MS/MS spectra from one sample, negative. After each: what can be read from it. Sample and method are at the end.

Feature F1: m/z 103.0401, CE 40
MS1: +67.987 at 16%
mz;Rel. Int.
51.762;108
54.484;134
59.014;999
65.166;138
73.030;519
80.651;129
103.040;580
Ion formula C4H7O3-; adduct and structure open. (p = 1.00). Retention time: 2.8 min.
Assigned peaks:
103.040 C4H7O3- (precursor)
73.030 C3H5O2- (loss of CH2O)
59.014 C2H3O2- (loss of C2H4O)

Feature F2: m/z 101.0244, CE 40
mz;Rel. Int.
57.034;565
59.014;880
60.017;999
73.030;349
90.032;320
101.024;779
Ion formula C4H5O3-; adduct and structure open. (p = 1.00). Retention time: 2.8 min.
Assigned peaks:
101.024 C4H5O3- (precursor)
73.030 C3H5O2- (loss of CO)
59.014 C2H3O2- (loss of C2H2O)
57.034 C3H5O- (loss of CO2)

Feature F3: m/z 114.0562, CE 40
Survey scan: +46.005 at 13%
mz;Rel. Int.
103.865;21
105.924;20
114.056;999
Best ion formula, uncertain: C5H8NO2-. A better scan would help confirm this. Retention time: 2.9 min.

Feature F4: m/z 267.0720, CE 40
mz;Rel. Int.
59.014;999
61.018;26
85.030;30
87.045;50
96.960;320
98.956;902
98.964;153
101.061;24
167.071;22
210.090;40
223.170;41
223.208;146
Small ions: 87.045 C4H7O2-, 59.014 C2H3O2-. The spectrum may be mixed. Retention time: 3.0 min.

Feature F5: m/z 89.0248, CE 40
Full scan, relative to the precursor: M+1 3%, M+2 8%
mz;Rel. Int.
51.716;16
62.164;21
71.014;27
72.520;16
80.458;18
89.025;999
Ion formula C3H5O3-; adduct and structure open. A better scan would help confirm this. Retention time: 3.0 min.

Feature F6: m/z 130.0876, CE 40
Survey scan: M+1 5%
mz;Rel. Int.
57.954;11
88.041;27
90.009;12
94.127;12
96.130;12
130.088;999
Ion C6H12NO2-, likely [M-H]- of C6H13NO2; structure open. Retention time: 3.0 min.

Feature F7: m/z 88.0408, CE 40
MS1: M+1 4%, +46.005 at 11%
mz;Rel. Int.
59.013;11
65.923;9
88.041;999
Best ion formula, uncertain: C3H6NO2-. A better scan would help confirm this. (p = 0.85). Retention time: 3.0 min.
Chance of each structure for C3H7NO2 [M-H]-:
beta-Alanine, NCCC(=O)O 0.20
not listed 0.80
Assigned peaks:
88.041 C3H6NO2- (precursor)
59.013 C2H3O2- (loss of CH3N)

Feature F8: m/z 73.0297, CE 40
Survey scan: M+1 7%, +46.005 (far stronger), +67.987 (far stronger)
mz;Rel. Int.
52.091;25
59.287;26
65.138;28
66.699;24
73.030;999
Ion formula C3H5O2-; adduct and structure open. May be an in-source fragment. Retention time: 3.0 min.

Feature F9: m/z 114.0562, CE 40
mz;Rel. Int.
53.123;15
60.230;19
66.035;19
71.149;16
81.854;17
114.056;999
Ion formula C5H8NO2-; adduct and structure open. A better scan would help confirm this. Retention time: 3.1 min.

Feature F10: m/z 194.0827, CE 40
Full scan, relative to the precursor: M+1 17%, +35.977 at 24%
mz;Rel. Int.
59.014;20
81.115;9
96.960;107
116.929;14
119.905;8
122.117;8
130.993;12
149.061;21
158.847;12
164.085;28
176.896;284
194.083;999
Best ion formula, uncertain: C10H12NO3-. Retention time: 3.1 min.

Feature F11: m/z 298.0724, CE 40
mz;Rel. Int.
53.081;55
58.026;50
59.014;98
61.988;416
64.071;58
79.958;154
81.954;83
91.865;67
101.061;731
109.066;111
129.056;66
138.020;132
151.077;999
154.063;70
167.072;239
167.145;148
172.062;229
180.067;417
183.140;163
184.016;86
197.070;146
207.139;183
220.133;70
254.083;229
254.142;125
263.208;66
Best ion formula, uncertain: C16H12NO5-. The spectrum may be mixed. Retention time: 3.1 min.

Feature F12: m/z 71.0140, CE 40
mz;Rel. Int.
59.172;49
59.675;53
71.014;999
Ion formula C3H3O2-; adduct and structure open. This ion alone may not settle the call. The spectrum may be mixed. Retention time: 3.1 min.

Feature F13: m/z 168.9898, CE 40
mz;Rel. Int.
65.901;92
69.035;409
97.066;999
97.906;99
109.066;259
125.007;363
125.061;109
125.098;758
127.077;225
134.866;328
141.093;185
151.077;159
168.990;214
Reads as inorganic or metal-containing ion. A better scan would help confirm this. (p = 0.78) The spectrum may be mixed. Retention time: 3.2 min.

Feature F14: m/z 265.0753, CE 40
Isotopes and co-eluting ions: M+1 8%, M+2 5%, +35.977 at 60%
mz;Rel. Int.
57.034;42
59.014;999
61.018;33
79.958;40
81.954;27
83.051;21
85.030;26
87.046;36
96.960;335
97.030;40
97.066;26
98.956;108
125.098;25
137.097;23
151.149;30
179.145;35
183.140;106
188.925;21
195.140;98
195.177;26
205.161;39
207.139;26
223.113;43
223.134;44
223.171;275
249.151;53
Best ion formula, uncertain: C10H17O6S-. (p = 0.55). Retention time: 3.2 min.
Assigned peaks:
96.960 HO4S-
59.014 C2H3O2-
57.034 C3H5O-

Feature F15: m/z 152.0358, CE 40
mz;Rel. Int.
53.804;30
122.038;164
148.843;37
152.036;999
Ion formula C7H6NO3-; adduct and structure open. A better scan would help confirm this. Retention time: 3.2 min.

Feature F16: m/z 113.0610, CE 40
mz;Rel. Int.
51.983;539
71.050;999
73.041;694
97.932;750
Ion C6H9O2-, likely [M-H]- of C6H10O2; structure open. Some main peaks are unassigned, so the spectrum may be mixed. Retention time: 3.3 min.

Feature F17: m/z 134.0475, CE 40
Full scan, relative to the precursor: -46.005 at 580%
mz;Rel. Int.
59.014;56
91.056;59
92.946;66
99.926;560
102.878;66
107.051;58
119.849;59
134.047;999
Best ion formula, uncertain: C5H4N5-. Retention time: 3.3 min.

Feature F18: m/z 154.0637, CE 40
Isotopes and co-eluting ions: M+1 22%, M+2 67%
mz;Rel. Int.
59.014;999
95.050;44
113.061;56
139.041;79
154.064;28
Small ions: 139.041 C7H7O3-, 113.061 C6H9O2-, 59.014 C2H3O2-. Retention time: 3.3 min.

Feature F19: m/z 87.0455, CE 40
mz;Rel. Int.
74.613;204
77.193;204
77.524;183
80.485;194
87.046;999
Best ion formula, uncertain: C4H7O2-. May be an in-source fragment. The spectrum may be mixed. Retention time: 3.4 min.

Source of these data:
Sample origin: Mus musculus
MS platform: Thermo Q Exactive Plus Orbitrap
Material: bone marrow-derived macrophages
Treatment: untreated
Genotype: wild type
This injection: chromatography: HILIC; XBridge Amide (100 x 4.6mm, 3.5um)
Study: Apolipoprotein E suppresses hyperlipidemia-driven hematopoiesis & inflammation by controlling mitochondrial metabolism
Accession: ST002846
